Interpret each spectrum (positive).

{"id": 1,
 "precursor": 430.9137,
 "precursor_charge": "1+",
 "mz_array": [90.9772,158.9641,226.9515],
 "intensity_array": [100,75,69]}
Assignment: Reads as salt cluster ion (C6H6O12Na7+). Elutes at 14.0 min.

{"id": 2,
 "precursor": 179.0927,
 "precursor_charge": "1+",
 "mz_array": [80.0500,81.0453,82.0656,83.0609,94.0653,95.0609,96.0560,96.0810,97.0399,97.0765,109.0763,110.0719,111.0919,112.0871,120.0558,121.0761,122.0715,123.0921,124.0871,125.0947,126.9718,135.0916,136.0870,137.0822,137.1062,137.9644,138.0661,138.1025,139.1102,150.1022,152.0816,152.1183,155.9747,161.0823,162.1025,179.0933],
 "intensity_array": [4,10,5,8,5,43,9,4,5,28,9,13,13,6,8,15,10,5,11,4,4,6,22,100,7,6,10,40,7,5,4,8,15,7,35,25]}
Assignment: C8H11N4O+; most likely C8H10N4O as [M+H]+. No structure assigned. Elutes at 14.0 min.
Peak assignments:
  179.0933 precursor
  161.0823 C8H9N4+ loss of H2O
  152.0816 C7H10N3O+ loss of HCN
  138.0661 C6H8N3O+ loss of C2H3N
  137.0822 C6H9N4+ loss of C2H2O
  136.0870 C7H10N3+ loss of HNCO
  124.0871 C6H10N3+ loss of C2HNO
  123.0921 C7H11N2+ loss of CN2O
  122.0715 C6H8N3+ loss of C2H3NO
  121.0761 C7H9N2+ loss of CH2N2O
  120.0558 C6H6N3+ loss of C2H5NO
  112.0871 C5H10N3+ loss of C3HNO
  111.0919 C6H11N2+ loss of C2N2O
  110.0719 C5H8N3+ loss of C3H3NO
  109.0763 C6H9N2+ loss of C2H2N2O
  97.0765 C5H9N2+ loss of C3H2N2O
  97.0399 C4H5N2O+ loss of C4H6N2
  96.0810 C6H10N+ loss of C2HN3O
  96.0560 C4H6N3+ loss of C4H5NO
  95.0609 C5H7N2+ loss of C3H4N2O
  94.0653 C6H8N+ loss of C2H3N3O
  83.0609 C4H7N2+ loss of C4H4N2O
  82.0656 C5H8N+ loss of C3H3N3O
  81.0453 C4H5N2+ loss of C4H6N2O

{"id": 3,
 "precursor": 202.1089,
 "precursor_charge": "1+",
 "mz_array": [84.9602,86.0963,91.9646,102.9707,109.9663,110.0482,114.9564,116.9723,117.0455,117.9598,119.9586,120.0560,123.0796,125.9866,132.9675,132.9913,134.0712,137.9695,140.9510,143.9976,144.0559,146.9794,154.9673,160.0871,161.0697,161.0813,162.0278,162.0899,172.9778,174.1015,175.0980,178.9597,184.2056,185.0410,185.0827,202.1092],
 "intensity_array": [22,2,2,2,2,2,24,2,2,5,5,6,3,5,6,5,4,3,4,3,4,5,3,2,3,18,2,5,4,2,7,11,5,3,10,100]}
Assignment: Best ion formula, uncertain: C10H12N5+. This scan alone may not settle the call. Elutes at 14.1 min.

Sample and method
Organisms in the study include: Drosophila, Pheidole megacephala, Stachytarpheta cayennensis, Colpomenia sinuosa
Instrument: Q Exactive
Extract: methanol-water (7:3)
Method: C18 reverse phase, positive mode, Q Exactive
Latitude and longitude as deposited: 21.63 N, 158.05 W
Title: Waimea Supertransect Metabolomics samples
